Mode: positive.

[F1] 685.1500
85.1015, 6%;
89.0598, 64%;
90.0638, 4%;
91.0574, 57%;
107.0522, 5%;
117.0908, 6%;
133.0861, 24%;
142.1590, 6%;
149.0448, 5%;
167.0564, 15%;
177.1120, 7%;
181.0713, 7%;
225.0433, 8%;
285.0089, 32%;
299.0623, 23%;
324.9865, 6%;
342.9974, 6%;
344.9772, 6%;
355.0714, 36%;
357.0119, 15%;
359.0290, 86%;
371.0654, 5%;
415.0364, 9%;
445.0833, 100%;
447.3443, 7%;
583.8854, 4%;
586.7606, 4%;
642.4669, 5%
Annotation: Reads as siloxane background ion. This scan alone may not settle the call. Estimated probability 0.93. It comes off at 750 s.

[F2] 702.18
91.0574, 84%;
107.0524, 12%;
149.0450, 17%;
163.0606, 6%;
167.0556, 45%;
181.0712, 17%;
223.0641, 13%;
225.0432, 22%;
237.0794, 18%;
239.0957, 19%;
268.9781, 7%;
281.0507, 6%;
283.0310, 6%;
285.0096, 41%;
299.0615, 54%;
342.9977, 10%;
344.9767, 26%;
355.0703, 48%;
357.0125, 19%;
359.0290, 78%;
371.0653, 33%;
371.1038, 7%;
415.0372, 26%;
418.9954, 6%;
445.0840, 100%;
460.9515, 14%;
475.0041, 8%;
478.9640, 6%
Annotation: Reads as siloxane background ion. Estimated probability 0.95. It comes off at 747 s.

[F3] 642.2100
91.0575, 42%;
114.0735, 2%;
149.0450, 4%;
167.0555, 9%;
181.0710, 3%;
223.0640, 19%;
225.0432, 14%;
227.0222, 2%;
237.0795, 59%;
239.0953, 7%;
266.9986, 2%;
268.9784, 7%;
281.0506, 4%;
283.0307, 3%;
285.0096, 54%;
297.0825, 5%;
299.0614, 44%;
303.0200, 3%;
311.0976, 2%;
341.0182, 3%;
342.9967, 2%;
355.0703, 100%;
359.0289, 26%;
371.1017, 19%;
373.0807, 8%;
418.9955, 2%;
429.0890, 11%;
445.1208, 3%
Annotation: Reads as siloxane background ion. Estimated probability 0.95. It comes off at 742 s.

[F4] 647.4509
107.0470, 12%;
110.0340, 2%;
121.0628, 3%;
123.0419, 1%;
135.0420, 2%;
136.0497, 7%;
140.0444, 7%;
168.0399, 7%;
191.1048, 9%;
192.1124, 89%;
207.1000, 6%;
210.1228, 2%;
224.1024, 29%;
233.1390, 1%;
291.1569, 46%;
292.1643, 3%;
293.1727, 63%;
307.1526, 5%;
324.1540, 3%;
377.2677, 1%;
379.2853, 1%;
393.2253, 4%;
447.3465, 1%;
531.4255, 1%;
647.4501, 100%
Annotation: By mass alone: 168.0399 C6H6N3O3+. It comes off at 731 s.

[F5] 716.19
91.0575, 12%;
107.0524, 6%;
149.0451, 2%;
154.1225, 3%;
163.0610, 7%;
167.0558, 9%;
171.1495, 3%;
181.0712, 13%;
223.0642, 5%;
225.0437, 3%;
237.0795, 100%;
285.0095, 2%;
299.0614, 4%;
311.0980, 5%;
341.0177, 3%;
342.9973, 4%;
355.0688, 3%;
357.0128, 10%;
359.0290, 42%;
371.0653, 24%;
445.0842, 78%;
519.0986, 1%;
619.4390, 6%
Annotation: Reads as siloxane background ion. This scan alone may not settle the call. Estimated probability 0.84. It comes off at 751 s.

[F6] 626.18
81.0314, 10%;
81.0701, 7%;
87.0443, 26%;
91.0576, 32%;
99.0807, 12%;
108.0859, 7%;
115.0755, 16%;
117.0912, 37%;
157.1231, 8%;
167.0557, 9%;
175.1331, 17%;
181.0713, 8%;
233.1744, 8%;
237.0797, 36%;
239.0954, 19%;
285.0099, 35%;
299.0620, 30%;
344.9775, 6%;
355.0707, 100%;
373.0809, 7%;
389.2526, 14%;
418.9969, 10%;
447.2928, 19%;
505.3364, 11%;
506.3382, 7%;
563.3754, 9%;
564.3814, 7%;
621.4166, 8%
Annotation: Reads as siloxane background ion. Estimated probability 0.95. It comes off at 737 s.

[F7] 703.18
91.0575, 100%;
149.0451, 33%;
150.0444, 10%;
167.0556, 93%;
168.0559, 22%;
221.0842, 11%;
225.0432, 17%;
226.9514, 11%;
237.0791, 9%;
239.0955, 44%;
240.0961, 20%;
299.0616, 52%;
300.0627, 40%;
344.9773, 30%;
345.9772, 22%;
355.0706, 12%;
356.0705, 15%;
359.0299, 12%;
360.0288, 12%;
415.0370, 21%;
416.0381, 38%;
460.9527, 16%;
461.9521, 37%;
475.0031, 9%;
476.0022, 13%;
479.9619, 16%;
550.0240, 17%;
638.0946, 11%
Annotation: By mass alone: 168.0559 C10H6N3+. It comes off at 746 s.

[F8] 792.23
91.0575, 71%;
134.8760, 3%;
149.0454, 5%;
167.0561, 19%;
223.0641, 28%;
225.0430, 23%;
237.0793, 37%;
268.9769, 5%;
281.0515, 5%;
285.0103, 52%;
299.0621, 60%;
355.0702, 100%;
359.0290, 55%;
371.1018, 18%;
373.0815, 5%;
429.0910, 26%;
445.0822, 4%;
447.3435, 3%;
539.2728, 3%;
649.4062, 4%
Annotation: Reads as siloxane background ion. Estimated probability 0.95. It comes off at 732 s.

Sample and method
Source given for the study: environmental samples
Instrument: Q Exactive
Setting: coral reef, Moorea
Material: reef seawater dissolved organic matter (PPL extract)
Extract: solid-phase extraction (PPL)
Data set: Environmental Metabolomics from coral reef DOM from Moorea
